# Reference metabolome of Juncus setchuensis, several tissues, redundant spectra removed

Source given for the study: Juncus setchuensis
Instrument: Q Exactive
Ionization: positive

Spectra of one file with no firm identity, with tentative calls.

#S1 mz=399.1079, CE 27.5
57.0345 7 C3H5O+
68.9981 4 C3HO2+
153.0184 28 C7H5O4+
167.0345 7 C8H7O4+
255.0652 4 C15H11O4+ (loss of C6H8O4)
279.0649 4 C17H11O4+ (loss of C4H8O4)
297.0390 14
298.0482 12 C16H10O6+•
307.0597 5
310.0478 15 C17H10O6+•
311.0551 21 C17H11O6+ (loss of C4H8O2)
323.0558 12 C18H11O6+ (loss of C3H8O2)
324.0632 20 C18H12O6+•
325.0708 88 C18H13O6+ (loss of C3H6O2)
327.0478 5
337.0713 7 C19H13O6+ (loss of C2H6O2)
339.0503 36 C18H11O7+ (loss of C3H8O)
348.0638 8
353.1034 6 C20H17O6+ (loss of CH2O2)
363.0853 12
381.0971 100 C21H17O7+ (loss of H2O)
399.1081 19 C21H19O8+ precursor
Call: Likely formula C21H18O8 ([M+H]+, ion C21H19O8+). Confidence 0.84.

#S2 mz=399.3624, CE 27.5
55.0551 6 C4H7+
57.0706 5 C4H9+
67.0549 5 C5H7+
69.0705 7 C5H9+
71.0864 9 C5H11+
79.0549 10 C6H7+
81.0707 17 C6H9+
83.0501 8 C5H7O+
91.0548 5 C7H7+
93.0703 7 C7H9+
95.0861 10 C7H11+
97.0654 87 C6H9O+
105.0701 6 C8H9+
107.0859 7 C8H11+
109.0652 100 C7H9O+
109.1016 5 C8H13+
119.0858 5 C9H11+
123.0808 10 C8H11O+
145.1010 5 C11H13+
149.1326 4 C11H17+
381.3520 8 C28H45+ (loss of H2O)
399.3619 64 C28H47O+ precursor
Call: [M+H]+ of C28H46O; best candidate, uncertain: campest-4-en-3-one, CC(C)C(C)CCC(C)C1CCC2C3CCC4=CC(=O)CCC4(C)C3CCC12C. Confidence 0.69.
Possible structures for C28H46O [M+H]+ (probability): campest-4-en-3-one, CC(C)C(C)CCC(C)C1CCC2C3CCC4=CC(=O)CCC4(C)C3CCC12C 0.69 | CCC(C)CCCC(C)C1CCC2C3CCC4=CC(=O)CCC4(C)C3CCC12C 0.03 | none of these 0.28

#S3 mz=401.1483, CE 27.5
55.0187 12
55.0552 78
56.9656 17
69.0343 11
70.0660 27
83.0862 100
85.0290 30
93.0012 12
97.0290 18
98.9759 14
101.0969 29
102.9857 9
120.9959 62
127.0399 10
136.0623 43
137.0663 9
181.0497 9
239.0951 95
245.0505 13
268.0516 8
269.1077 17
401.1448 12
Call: Mass differences fit C6H10O5 to 239.0951. By mass alone: 136.0623 C5H6N5+, 97.0290 C5H5O2+, 85.0290 C4H5O2+. Often a marker: 136.0623 (protonated adenine); isomers are possible. Formula: undetermined. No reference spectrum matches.

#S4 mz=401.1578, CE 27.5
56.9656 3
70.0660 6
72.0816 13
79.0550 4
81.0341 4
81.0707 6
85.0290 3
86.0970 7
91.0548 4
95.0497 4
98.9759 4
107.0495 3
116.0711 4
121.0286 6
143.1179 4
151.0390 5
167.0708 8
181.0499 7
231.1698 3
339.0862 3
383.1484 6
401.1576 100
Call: Mass differences fit H2O to 383.1484. By mass alone: 167.0708 C9H11O3+, 151.0390 C8H7O3+, 143.1179 C7H15N2O+, 116.0711 C5H10NO2+, 107.0495 C7H7O+, 95.0497 C6H7O+, 91.0548 C7H7+, 86.0970 C5H12N+, 85.0290 C4H5O2+, 81.0341 C5H5O+. Often a marker: 91.0548 (benzyl or tropylium), 86.0970 (leucine or isoleucine immonium); isomers are possible. Formula: undetermined. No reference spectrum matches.

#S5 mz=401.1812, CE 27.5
67.0552 34 C5H7+
69.0344 46 C4H5O+
79.0550 34 C6H7+
81.0343 45 C5H5O+
81.0707 72 C6H9+
85.0292 36 C4H5O2+
87.0085 24 C3H3O3+
91.0549 31 C7H7+
93.0705 47 C7H9+
95.0498 36 C6H7O+
105.0704 42 C8H9+
107.0861 33 C8H11+
109.0653 42 C7H9O+
119.0860 81 C9H11+
121.1016 21 C9H13+
123.0445 100 C7H7O2+
133.1016 24 C10H13+
135.1170 21 C10H15+
145.1014 41 C11H13+
151.0758 25 C9H11O2+
157.1016 22 C12H13+
159.1172 24 C12H15+
Call: Likely formula C19H28O9 ([M+H]+, ion C19H29O9+). Confidence 0.87.

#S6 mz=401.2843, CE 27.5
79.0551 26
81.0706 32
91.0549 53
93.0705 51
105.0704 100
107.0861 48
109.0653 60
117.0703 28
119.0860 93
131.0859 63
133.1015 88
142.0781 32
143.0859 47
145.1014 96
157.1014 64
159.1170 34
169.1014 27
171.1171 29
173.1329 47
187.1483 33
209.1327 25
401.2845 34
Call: Ranked ion formulas (unconfirmed): C29H37O+, score 0.89. Assuming C29H37O+: fragment formulas: 209.1327 C16H17+, 187.1483 C14H19+, 173.1329 C13H17+, 171.1171 C13H15+, 169.1014 C13H13+, 159.1170 C12H15+, 157.1014 C12H13+, 145.1014 C11H13+, 143.0859 C11H11+, 133.1015 C10H13+, 131.0859 C10H11+, 119.0860 C9H11+, 117.0703 C9H9+, 109.0653 C7H9O+, 107.0861 C8H11+, 105.0704 C8H9+, 93.0705 C7H9+, 91.0549 C7H7+, 81.0706 C6H9+, 79.0551 C6H7+. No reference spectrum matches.

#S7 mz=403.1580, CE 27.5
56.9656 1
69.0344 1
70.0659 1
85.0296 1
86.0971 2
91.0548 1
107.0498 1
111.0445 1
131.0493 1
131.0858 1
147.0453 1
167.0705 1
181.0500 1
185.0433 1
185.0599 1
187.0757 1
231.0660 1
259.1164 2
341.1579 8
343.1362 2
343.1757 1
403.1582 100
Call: Mass differences fit C2H4O2 to 343.1362. By mass alone: 131.0858 C10H11+, 111.0445 C6H7O2+, 107.0498 C7H7O+, 91.0548 C7H7+. Formula: undetermined. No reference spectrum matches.

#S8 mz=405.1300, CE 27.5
197.0715 11 C12H9N2O+
211.0866 16 C13H11N2O+ (loss of C6H10O7)
225.0662 16 C13H9N2O2+ (loss of C6H12O6)
225.1013 12
239.0816 34 C14H11N2O2+ (loss of C5H10O6)
245.1286 37 C14H17N2O2+ (loss of C5H4O6)
253.0975 23 C15H13N2O2+ (loss of C4H8O6)
257.0926 10 C14H13N2O3+ (loss of C5H8O5)
267.0764 15 C15H11N2O3+ (loss of C4H10O5)
271.1084 12 C15H15N2O3+ (loss of C4H6O5)
281.0924 22 C16H13N2O3+ (loss of C3H8O5)
285.0884 5 C15H13N2O4+ (loss of C4H8O4)
289.1186 9 C15H17N2O4+ (loss of C4H4O4)
299.1027 42 C16H15N2O4+ (loss of C3H6O4)
309.0873 34 C17H13N2O4+ (loss of C2H8O4)
311.1023 5
327.0976 59 C17H15N2O5+ (loss of C2H6O3)
329.1136 8 C17H17N2O5+ (loss of C2H4O3)
345.1084 100 C17H17N2O6+ (loss of C2H4O2)
355.0930 9 C18H15N2O6+ (loss of CH6O2)
373.1034 75 C18H17N2O7+ (loss of CH4O)
405.1278 16 C19H21N2O8+ precursor
Call: Likely formula C19H20N2O8 ([M+H]+, ion C19H21N2O8+). Confidence 0.81.
